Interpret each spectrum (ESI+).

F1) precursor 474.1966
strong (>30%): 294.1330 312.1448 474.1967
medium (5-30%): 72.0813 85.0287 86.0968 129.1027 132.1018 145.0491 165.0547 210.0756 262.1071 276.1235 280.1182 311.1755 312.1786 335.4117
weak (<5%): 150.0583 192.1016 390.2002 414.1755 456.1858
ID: Likely formula C21H31NO11 ([M+H]+, ion C21H32NO11+). Estimated probability 0.76. It comes off at 1.9 min.
Peaks: m/z 72.0813 C4H10N+; m/z 85.0287 C4H5O2+; m/z 86.0968 C5H12N+; m/z 132.1018 C6H14NO2+; m/z 145.0491 C6H9O4+; m/z 165.0547 C9H9O3+; m/z 192.1016 C11H14NO2+; m/z 210.0756 C10H12NO4+; m/z 262.1071 C14H16NO4+; m/z 276.1235 C15H18NO4+; m/z 280.1182 C14H18NO5+; m/z 294.1330 C15H20NO5+; m/z 312.1448 C15H22NO6+; m/z 414.1755 C19H28NO9+; m/z 456.1858 C21H30NO10+; m/z 474.1967 precursor

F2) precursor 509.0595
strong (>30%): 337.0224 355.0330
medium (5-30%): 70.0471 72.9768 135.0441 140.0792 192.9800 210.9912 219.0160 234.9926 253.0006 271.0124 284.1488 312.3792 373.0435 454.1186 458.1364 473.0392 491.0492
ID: Precursor loses H2O to 491.0492, 2 H2O to 473.0392. Ranked ion formulas (unconfirmed): C18H21O15S+, score 0.14. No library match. It comes off at 3.0 min.

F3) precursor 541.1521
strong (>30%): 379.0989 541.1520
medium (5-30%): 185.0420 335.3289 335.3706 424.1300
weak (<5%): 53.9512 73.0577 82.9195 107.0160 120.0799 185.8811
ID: Best ion formula, uncertain: C22H30NaO14+. A better scan would help confirm this. Estimated probability 0.90. It comes off at 2.6 min.
Peaks: m/z 185.0420 C6H10NaO5+; m/z 379.0989 C16H20NaO9+; m/z 541.1520 precursor

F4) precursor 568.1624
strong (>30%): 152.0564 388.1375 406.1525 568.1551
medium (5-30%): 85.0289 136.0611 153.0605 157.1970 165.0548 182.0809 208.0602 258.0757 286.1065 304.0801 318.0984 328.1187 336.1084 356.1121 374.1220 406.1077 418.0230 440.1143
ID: Precursor loses C6H10O5 to 406.1077. Fragments with one fitting formula: 85.0289 C4H5O2+. No formula scored well. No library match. It comes off at 1.9 min.

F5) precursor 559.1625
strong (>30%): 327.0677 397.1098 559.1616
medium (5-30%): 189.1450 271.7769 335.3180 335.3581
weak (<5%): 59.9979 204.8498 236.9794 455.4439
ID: Precursor loses C6H10O5 to 397.1098. Ranked ion formulas (unconfirmed): C22H32NaO15+, score 0.09. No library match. It comes off at 3.1 min.

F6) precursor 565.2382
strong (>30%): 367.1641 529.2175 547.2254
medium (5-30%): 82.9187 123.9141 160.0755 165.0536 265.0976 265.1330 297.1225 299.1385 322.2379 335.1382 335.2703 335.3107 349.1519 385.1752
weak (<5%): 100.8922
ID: Best ion formula, uncertain: C27H37N2O11+. Estimated probability 0.71. It comes off at 3.3 min.
Peaks: m/z 160.0755 C10H10NO+; m/z 165.0536 C9H9O3+; m/z 265.0976 C16H13N2O2+; m/z 265.1330 C17H17N2O+; m/z 297.1225 C17H17N2O3+; m/z 299.1385 C17H19N2O3+; m/z 322.2379 C19H32NO3+; m/z 367.1641 C21H23N2O4+; m/z 385.1752 C21H25N2O5+; m/z 529.2175 C27H33N2O9+; m/z 547.2254 C27H35N2O10+

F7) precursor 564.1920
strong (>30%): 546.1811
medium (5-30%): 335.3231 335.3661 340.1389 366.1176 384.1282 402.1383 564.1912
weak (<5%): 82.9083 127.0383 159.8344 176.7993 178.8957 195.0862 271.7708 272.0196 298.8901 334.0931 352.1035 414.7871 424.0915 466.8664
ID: Best ion formula, uncertain: C23H34NO15+. A better scan would help confirm this. Estimated probability 0.79. It comes off at 1.9 min.
Peaks: m/z 340.1389 C16H22NO7+; m/z 352.1035 C16H18NO8+; m/z 366.1176 C17H20NO8+; m/z 384.1282 C17H22NO9+; m/z 402.1383 C17H24NO10+; m/z 546.1811 C23H32NO14+; m/z 564.1912 precursor

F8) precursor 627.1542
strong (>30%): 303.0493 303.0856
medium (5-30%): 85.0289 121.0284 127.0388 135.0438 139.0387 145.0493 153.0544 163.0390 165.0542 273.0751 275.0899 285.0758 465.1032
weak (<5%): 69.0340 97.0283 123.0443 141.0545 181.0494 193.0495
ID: [M+H]+ of C27H30O17; probably Quercetin 3-O-sophoroside, O=c1c(OC2OC(CO)C(O)C(O)C2OC2OC(CO)C(O)C(O)C2O)c(-c2ccc(O)c(O)c2)oc2cc(O)cc(O)c12 or a near isomer. Class: Flavonoids. Estimated probability 0.82. It comes off at 3.5 min.
Peaks: m/z 85.0289 C4H5O2+; m/z 121.0284 C7H5O2+; m/z 123.0443 C7H7O2+; m/z 127.0388 C6H7O3+; m/z 135.0438 C8H7O2+; m/z 139.0387 C7H7O3+; m/z 141.0545 C7H9O3+; m/z 145.0493 C6H9O4+; m/z 153.0544 C8H9O3+; m/z 163.0390 C9H7O3+; m/z 165.0542 C9H9O3+; m/z 273.0751 C15H13O5+; m/z 275.0899 C15H15O5+; m/z 285.0758 C16H13O5+; m/z 303.0493 C15H11O7+; m/z 303.0856 C16H15O6+; m/z 465.1032 C21H21O12+
Chance of each structure for C27H30O17 [M+H]+: 0.07 q-Gal-glu, O=c1c(OC2OC(CO)C(O)C(O)C2O)c(-c2ccc(O)c(O)c2)oc2cc(OC3OC(CO)C(O)C(O)C3O)cc(O)c12; 0.05 Quercetin 3-gentiobioside, O=c1c(OC2OC(COC3OC(CO)C(O)C(O)C3O)C(O)C(O)C2O)c(-c2ccc(O)c(O)c2)oc2cc(O)cc(O)c12; 0.03 Quercetin 3-O-sophoroside, O=c1c(OC2OC(CO)C(O)C(O)C2OC2OC(CO)C(O)C(O)C2O)c(-c2ccc(O)c(O)c2)oc2cc(O)cc(O)c12; 0.85 something else

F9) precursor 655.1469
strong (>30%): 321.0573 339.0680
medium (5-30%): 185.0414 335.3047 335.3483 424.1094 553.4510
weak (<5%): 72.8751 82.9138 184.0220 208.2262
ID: Best ion formula, uncertain: C26H32NaO18+. Class: Benzene and substituted derivatives. Estimated probability 0.89. It comes off at 3.0 min.
Peaks: m/z 185.0414 C6H10NaO5+; m/z 321.0573 C13H14NaO8+; m/z 339.0680 C13H16NaO9+

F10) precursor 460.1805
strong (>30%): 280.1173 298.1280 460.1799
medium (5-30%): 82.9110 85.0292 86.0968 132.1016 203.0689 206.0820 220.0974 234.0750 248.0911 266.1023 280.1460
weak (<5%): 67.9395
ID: Best ion formula, uncertain: C20H30NO11+. A better scan would help confirm this. Estimated probability 0.89. It comes off at 2.3 min.
Peaks: m/z 85.0292 C4H5O2+; m/z 86.0968 C5H12N+; m/z 132.1016 C6H14NO2+; m/z 206.0820 C11H12NO3+; m/z 220.0974 C12H14NO3+; m/z 234.0750 C12H12NO4+; m/z 248.0911 C13H14NO4+; m/z 266.1023 C13H16NO5+; m/z 280.1173 C14H18NO5+; m/z 298.1280 C14H20NO6+; m/z 460.1799 precursor

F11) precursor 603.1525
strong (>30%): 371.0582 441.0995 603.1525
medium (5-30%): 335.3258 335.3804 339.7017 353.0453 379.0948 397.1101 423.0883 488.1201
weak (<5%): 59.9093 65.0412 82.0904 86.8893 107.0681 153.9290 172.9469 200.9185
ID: Precursor loses C6H10O5 to 441.0995, C6H12O6 to 423.0883. No formula scored well. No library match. It comes off at 3.4 min.

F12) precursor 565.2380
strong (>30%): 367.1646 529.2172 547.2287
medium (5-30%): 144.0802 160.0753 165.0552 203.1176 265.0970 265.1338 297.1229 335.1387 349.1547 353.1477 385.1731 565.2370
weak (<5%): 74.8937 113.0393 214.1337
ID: Best ion formula, uncertain: C27H37N2O11+. Estimated probability 0.71. It comes off at 2.0 min.
Peaks: m/z 144.0802 C10H10N+; m/z 160.0753 C10H10NO+; m/z 165.0552 C9H9O3+; m/z 203.1176 C12H15N2O+; m/z 265.0970 C16H13N2O2+; m/z 265.1338 C17H17N2O+; m/z 297.1229 C17H17N2O3+; m/z 353.1477 C20H21N2O4+; m/z 367.1646 C21H23N2O4+; m/z 385.1731 C18H27NO8+•; m/z 529.2172 C27H33N2O9+; m/z 547.2287 C27H35N2O10+; m/z 565.2370 precursor

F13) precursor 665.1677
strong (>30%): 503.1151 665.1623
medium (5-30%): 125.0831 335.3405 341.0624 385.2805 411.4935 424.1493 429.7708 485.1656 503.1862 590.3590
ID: Precursor loses C6H10O5 to 503.1151, C12H20O10 to 341.0624. No formula scored well. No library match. It comes off at 3.2 min.

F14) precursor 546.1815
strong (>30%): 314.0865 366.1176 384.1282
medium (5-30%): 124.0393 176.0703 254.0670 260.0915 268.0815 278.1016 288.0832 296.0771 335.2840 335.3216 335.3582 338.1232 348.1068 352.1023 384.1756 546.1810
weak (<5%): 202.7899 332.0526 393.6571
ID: Precursor loses C6H10O5 to 384.1282, C6H12O6 to 366.1176. Ranked ion formulas (unconfirmed): C23H32NO14+, score 0.81. Assuming C23H32NO14+: main product ions: 384.1282 C17H22NO9+, 366.1176 C17H20NO8+, 352.1023 C16H18NO8+, 348.1068 C17H18NO7+, 338.1232 C16H20NO7+, 314.0865 C13H16NO8+, 296.0771 C13H14NO7+, 278.1016 C14H16NO5+, 268.0815 C12H14NO6+, 260.0915 C14H14NO4+, 254.0670 C11H12NO6+, 176.0703 C10H10NO2+. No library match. It comes off at 3.4 min.

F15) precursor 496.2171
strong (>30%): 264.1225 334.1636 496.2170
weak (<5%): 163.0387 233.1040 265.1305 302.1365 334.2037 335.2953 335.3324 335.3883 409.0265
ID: Precursor loses C6H10O5 to 334.1636. Ranked ion formulas (unconfirmed): C24H34NO10+, score 0.64. Assuming C24H34NO10+: fragments: 334.1636 C18H24NO5+, 264.1225 C14H18NO4+, 163.0387 C9H7O3+. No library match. It comes off at 3.4 min.

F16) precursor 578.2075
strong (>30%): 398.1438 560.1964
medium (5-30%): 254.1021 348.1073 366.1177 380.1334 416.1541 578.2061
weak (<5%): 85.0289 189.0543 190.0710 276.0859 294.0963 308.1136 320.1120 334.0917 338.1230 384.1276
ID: Best ion formula, uncertain: C24H36NO15+. Estimated probability 0.51. It comes off at 1.9 min.
Peaks: m/z 254.1021 C12H16NO5+; m/z 338.1230 C16H20NO7+; m/z 366.1177 C17H20NO8+; m/z 380.1334 C18H22NO8+; m/z 384.1276 C17H22NO9+; m/z 398.1438 C18H24NO9+; m/z 416.1541 C18H26NO10+; m/z 560.1964 C24H34NO14+; m/z 578.2061 precursor

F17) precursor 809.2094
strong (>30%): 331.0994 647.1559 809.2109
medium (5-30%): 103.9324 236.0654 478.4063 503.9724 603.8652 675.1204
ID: Best ion formula, uncertain: C34H42NaO21+. Class: Flavonoids. Estimated probability 0.74. It comes off at 2.0 min.
Peaks: m/z 331.0994 C12H20NaO9+; m/z 647.1559 C28H32NaO16+; m/z 809.2109 precursor
Chance of each structure for C34H42O21 [M+Na]+: 0.20 COc1ccc(-c2oc3cc(OC4OC(CO)C(O)C(O)C4O)cc(O)c3c(=O)c2OC2OC(COC3OC(C)C(O)C(O)C3O)C(O)C(O)C2O)cc1O; 0.08 COc1cc(-c2oc3cc(OC4OC(COC5OC(C)C(O)C(O)C5O)C(O)C(O)C4O)cc(O)c3c(=O)c2OC2OC(CO)C(O)C(O)C2O)ccc1O; 0.72 something else

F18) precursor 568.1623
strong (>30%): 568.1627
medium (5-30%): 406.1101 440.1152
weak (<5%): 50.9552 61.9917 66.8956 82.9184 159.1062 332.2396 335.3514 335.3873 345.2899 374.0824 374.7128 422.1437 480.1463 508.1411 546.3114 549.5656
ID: Precursor loses C2H4O2 to 508.1411, C6H10O5 to 406.1101. No formula scored well. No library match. It comes off at 2.3 min.

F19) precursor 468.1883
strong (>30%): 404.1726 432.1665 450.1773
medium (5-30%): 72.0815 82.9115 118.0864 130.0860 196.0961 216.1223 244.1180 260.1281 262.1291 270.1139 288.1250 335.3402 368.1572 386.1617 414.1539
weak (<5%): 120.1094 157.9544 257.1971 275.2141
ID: Likely formula C22H29NO10 ([M+H]+, ion C22H30NO10+). A better scan would help confirm this. Estimated probability 0.76. It comes off at 1.9 min.
Peaks: m/z 72.0815 C4H10N+; m/z 118.0864 C5H12NO2+; m/z 130.0860 C6H12NO2+; m/z 196.0961 C10H14NO3+; m/z 216.1223 C10H18NO4+; m/z 244.1180 C11H18NO5+; m/z 260.1281 C15H18NO3+; m/z 262.1291 C11H20NO6+; m/z 414.1539 C22H24NO7+; m/z 432.1665 C22H26NO8+; m/z 450.1773 C22H28NO9+

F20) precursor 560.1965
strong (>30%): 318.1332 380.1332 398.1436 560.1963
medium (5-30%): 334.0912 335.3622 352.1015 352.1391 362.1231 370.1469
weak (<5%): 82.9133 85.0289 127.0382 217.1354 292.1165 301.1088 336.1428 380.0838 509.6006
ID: Precursor loses C6H10O5 to 398.1436, C6H12O6 to 380.1332. Ranked ion formulas (unconfirmed): C24H34NO14+, score 0.88. Assuming C24H34NO14+: peaks explained: 398.1436 C18H24NO9+, 380.1332 C18H22NO8+, 362.1231 C18H20NO7+, 352.1391 C17H22NO7+, 352.1015 C16H18NO8+, 334.0912 C16H16NO7+, 318.1332 C17H20NO5+, 85.0289 C4H5O2+. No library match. It comes off at 2.9 min.

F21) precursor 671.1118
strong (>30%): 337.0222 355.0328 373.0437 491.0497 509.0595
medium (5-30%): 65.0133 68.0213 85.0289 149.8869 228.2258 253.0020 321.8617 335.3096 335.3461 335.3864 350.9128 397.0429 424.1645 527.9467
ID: Precursor loses C6H10O5 to 509.0595, C6H12O6 to 491.0497. Fragments with one fitting formula: 85.0289 C4H5O2+. No formula scored well. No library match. It comes off at 3.0 min.

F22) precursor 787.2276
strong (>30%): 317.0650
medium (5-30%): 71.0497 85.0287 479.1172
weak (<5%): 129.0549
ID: [M+H]+ of C34H42O21; a weak lead is COc1cc(-c2oc3cc(OC4OC(COC5OC(C)C(O)C(O)C5O)C(O)C(O)C4O)cc(O)c3c(=O)c2OC2OC(CO)C(O)C(O)C2O)ccc1O or something close to it. Class: Flavonoids. Estimated probability 0.53. It comes off at 2.1 min.
Peaks: m/z 71.0497 C4H7O+; m/z 85.0287 C4H5O2+; m/z 129.0549 C6H9O3+; m/z 317.0650 C16H13O7+; m/z 479.1172 C22H23O12+
Chance of each structure for C34H42O21 [M+H]+: 0.12 COc1cc(-c2oc3cc(OC4OC(CO)C(O)C(O)C4O)cc(O)c3c(=O)c2OC2OC(COC3OC(C)C(O)C(O)C3O)C(O)C(O)C2O)ccc1O; 0.06 COc1cc(-c2oc3cc(OC4OC(CO)C(O)C(O)C4O)cc(O)c3c(=O)c2OC2OC(CO)C(O)C(O)C2OC2OC(C)C(O)C(O)C2O)ccc1O; 0.05 COc1cc(-c2oc3cc(OC4OC(COC5OC(C)C(O)C(O)C5O)C(O)C(O)C4O)cc(O)c3c(=O)c2OC2OC(CO)C(O)C(O)C2O)ccc1O; 0.05 COc1ccc(-c2oc3cc(OC4OC(CO)C(O)C(O)C4O)cc(O)c3c(=O)c2OC2OC(COC3OC(C)C(O)C(O)C3O)C(O)C(O)C2O)cc1O; 0.72 something else

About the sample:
Organism: Catharanthus roseus
MS platform: Orbitrap Fusion
Study design: Survey of n-butanol extracts of many plant species and tissues (leaf, stem, flower) collected from a botanical garden, analysed by LC-MS/MS for plant peptides and metabolites. Each species and tissue is mostly a single extract, so the design does not support matched comparisons.
Material: flower
Setting: botanical garden, adult live plants
Dataset: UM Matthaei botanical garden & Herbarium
Tags: Plant peptides
